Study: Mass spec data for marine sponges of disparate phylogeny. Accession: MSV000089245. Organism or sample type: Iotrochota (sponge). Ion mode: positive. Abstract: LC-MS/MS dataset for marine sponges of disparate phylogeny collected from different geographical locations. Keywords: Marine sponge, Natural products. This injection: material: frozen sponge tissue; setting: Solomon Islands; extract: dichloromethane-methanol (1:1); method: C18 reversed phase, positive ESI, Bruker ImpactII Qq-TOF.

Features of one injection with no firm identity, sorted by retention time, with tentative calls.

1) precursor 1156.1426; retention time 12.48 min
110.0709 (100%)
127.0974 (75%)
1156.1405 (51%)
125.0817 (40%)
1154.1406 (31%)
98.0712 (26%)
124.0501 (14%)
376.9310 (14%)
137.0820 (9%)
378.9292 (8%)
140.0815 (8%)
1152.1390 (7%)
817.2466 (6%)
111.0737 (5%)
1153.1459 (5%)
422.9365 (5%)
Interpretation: Fragments with one fitting formula: 140.0815 C6H10N3O+, 137.0820 C6H9N4+, 127.0974 C5H11N4+, 125.0817 C5H9N4+, 124.0501 C5H6N3O+, 110.0709 C5H8N3+, 98.0712 C4H8N3+. Formula: undetermined. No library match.

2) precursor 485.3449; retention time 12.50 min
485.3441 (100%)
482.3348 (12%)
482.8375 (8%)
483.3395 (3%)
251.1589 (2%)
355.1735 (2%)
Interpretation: The ion is C25H50NaO7+. Another ion of the same compound would help confirm this.

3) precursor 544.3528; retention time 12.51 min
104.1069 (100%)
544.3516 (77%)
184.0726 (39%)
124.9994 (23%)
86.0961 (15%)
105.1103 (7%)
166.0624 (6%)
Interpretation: Best ion formula, uncertain: C27H56KNO5P+. Another ion of the same compound would help confirm this.
Peak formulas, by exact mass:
- m/z 86.0961 C5H12N+
- m/z 104.1069 C5H14NO+
- m/z 544.3516 C27H56KNO5P+ (precursor)

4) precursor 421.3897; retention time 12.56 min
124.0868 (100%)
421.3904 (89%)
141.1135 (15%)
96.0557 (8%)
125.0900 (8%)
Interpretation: Best ion formula, uncertain: C25H49N4O+.
Peak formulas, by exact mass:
- m/z 96.0557 C4H6N3+
- m/z 124.0868 C6H10N3+
- m/z 141.1135 C6H13N4+
- m/z 421.3904 C25H49N4O+ (precursor)

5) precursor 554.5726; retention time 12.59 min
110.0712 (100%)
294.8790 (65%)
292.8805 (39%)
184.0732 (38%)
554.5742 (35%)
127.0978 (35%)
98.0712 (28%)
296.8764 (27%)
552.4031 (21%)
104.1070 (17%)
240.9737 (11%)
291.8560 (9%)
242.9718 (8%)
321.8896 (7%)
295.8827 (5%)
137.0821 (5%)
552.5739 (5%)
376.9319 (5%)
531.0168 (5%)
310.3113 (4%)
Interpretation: Fragments with one fitting formula: 137.0821 C6H9N4+, 127.0978 C5H11N4+, 110.0712 C5H8N3+, 104.1070 C5H14NO+, 98.0712 C4H8N3+. Formula: undetermined. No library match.

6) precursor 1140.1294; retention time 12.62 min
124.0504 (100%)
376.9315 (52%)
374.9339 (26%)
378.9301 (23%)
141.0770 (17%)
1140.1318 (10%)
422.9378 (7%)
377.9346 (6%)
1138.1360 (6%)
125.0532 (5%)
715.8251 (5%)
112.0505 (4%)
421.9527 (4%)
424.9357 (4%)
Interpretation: Fragments with one fitting formula: 141.0770 C5H9N4O+, 124.0504 C5H6N3O+. Formula: undetermined. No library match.

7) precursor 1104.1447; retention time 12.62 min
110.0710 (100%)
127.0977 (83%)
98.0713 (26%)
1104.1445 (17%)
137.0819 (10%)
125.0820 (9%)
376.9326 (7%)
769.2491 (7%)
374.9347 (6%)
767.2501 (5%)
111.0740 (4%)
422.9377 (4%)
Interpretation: Fragments with one fitting formula: 137.0819 C6H9N4+, 127.0977 C5H11N4+, 125.0820 C5H9N4+, 110.0710 C5H8N3+, 98.0713 C4H8N3+. Formula: undetermined. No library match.

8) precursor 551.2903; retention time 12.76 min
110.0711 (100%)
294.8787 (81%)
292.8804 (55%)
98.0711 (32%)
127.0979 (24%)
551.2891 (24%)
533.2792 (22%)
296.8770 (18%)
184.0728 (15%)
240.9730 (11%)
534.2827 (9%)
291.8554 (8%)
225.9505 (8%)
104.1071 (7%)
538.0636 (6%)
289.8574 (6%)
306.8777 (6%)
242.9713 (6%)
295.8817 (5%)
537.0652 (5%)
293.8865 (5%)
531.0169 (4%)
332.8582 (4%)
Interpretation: Losses from the precursor: H2O to 533.2792. Fragments with one fitting formula: 110.0711 C5H8N3+, 104.1071 C5H14NO+, 98.0711 C4H8N3+. Formula: undetermined. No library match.

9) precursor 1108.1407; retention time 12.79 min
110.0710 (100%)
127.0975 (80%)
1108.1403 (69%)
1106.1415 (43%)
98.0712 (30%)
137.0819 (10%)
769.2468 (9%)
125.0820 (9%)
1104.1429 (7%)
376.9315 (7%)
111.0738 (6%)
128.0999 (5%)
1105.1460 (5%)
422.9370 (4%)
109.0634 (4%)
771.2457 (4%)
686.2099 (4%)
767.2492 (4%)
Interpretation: Fragments with one fitting formula: 137.0819 C6H9N4+, 127.0975 C5H11N4+, 125.0820 C5H9N4+, 110.0710 C5H8N3+, 98.0712 C4H8N3+. Formula: undetermined. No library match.

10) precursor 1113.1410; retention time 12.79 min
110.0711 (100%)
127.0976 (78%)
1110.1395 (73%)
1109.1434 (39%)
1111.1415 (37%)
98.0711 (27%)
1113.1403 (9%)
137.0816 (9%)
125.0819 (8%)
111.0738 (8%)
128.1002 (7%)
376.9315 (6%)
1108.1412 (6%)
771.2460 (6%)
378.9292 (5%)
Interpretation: Fragments with one fitting formula: 137.0816 C6H9N4+, 127.0976 C5H11N4+, 125.0819 C5H9N4+, 110.0711 C5H8N3+, 98.0711 C4H8N3+. Formula: undetermined. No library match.

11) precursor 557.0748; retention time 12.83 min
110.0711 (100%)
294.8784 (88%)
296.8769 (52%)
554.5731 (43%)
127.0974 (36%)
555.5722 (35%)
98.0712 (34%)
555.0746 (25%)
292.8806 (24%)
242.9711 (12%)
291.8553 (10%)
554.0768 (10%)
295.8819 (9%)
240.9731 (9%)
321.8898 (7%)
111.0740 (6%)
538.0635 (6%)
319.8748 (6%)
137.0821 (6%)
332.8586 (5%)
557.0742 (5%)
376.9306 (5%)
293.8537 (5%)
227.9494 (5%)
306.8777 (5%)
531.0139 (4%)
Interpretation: Likely inorganic or metal-containing ion.

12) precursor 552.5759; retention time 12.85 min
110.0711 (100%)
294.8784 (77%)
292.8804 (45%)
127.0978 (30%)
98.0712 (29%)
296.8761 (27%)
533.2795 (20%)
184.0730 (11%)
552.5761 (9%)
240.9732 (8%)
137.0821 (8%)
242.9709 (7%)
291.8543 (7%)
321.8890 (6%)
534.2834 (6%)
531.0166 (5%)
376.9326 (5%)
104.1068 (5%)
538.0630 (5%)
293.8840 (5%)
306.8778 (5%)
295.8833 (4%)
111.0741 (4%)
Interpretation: Fragments with one fitting formula: 137.0821 C6H9N4+, 127.0978 C5H11N4+, 110.0711 C5H8N3+, 98.0712 C4H8N3+. Formula: undetermined. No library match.

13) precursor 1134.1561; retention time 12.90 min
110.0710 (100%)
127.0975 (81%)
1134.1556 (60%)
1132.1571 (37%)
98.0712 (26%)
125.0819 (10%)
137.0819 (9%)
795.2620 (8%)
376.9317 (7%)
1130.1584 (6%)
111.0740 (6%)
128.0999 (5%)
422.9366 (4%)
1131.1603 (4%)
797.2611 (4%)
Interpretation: Fragments with one fitting formula: 137.0819 C6H9N4+, 127.0975 C5H11N4+, 125.0819 C5H9N4+, 110.0710 C5H8N3+, 98.0712 C4H8N3+. Formula: undetermined. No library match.

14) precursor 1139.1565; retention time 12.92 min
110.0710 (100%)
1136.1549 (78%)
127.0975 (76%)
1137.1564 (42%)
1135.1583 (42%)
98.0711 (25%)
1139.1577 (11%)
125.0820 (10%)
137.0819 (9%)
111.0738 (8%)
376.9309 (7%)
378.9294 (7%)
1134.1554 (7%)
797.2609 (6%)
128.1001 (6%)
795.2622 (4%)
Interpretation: Fragments with one fitting formula: 137.0819 C6H9N4+, 127.0975 C5H11N4+, 125.0820 C5H9N4+, 110.0710 C5H8N3+, 98.0711 C4H8N3+. Formula: undetermined. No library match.

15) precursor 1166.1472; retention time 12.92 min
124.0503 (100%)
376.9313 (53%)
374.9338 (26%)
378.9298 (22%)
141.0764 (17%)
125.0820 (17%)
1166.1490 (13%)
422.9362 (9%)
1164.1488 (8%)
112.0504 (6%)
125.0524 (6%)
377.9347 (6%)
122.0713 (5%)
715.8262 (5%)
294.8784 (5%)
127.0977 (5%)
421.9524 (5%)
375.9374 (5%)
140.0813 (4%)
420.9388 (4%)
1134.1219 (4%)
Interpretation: Fragments with one fitting formula: 141.0764 C5H9N4O+, 125.0820 C5H9N4+, 124.0503 C5H6N3O+, 122.0713 C6H8N3+, 112.0504 C4H6N3O+. Formula: undetermined. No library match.

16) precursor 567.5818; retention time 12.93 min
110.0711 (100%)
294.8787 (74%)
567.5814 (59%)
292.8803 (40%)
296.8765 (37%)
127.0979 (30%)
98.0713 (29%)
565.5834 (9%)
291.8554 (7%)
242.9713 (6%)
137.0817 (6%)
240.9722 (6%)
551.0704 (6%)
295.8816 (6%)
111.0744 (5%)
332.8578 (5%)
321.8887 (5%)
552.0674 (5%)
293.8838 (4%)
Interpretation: Likely inorganic or metal-containing ion.
